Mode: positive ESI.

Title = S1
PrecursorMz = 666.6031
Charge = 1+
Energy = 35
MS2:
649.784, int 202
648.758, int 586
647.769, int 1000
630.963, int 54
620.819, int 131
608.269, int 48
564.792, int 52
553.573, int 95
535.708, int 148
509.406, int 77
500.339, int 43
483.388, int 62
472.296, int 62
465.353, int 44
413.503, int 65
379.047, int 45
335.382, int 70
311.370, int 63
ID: Tentative composition C41H80NO5+. A better scan would help confirm this. Some main peaks are unassigned, so the spectrum may be mixed. Elutes at 103.0 min.

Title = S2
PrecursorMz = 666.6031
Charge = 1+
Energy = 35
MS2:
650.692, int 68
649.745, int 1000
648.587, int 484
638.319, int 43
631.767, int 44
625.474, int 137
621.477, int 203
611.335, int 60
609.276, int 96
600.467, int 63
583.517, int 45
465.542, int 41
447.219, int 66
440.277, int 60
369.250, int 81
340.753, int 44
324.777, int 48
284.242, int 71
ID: Tentative composition C41H80NO5+. A better scan would help confirm this. Some main peaks are unassigned, so the spectrum may be mixed. Elutes at 103.0 min.

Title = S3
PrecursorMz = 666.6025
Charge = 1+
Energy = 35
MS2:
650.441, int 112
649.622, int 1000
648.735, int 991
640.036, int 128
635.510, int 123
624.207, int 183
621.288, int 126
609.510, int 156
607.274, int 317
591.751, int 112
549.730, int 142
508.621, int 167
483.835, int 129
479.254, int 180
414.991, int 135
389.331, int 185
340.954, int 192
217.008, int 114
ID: Tentative composition C41H80NO5+. A better scan would help confirm this. Some main peaks are unassigned, so the spectrum may be mixed. Elutes at 103.0 min.

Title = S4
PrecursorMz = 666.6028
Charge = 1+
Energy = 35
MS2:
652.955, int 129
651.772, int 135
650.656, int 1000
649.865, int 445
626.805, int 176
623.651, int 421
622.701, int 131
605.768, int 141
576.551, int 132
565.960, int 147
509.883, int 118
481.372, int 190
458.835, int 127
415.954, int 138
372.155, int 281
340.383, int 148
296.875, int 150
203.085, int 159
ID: Reads as inorganic or metal-containing ion. Estimated probability 0.65. Elutes at 103.1 min.

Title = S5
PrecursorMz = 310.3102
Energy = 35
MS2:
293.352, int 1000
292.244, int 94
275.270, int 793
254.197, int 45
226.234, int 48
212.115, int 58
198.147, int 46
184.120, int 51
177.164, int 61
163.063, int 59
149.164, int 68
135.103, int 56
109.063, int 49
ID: Tentative composition C20H40NO+. A better scan would help confirm this. Some main peaks are unassigned, so the spectrum may be mixed. Elutes at 103.8 min.

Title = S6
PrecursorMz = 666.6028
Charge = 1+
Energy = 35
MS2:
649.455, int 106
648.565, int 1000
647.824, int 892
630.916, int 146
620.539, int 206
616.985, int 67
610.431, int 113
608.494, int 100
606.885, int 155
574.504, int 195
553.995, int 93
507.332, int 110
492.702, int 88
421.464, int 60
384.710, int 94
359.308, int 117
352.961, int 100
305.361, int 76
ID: Reads as inorganic or metal-containing ion. Estimated probability 0.65. Elutes at 103.8 min.

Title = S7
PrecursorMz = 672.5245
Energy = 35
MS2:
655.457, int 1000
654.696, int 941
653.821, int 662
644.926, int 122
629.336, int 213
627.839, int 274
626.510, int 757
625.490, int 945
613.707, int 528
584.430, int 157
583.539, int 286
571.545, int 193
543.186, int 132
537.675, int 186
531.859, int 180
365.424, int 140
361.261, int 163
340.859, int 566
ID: Reads as inorganic or metal-containing ion. Estimated probability 0.65. The spectrum may be mixed. Elutes at 104.2 min.

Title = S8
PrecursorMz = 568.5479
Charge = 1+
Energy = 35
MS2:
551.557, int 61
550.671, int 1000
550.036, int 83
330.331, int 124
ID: Reads as inorganic or metal-containing ion. A better scan would help confirm this. Estimated probability 0.78. Elutes at 104.3 min.

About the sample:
Acquired on: LTQ-FT (Thermo Fisher Scientific)
Sample: a blank or control run
Project: LC-MS analysis of parsley
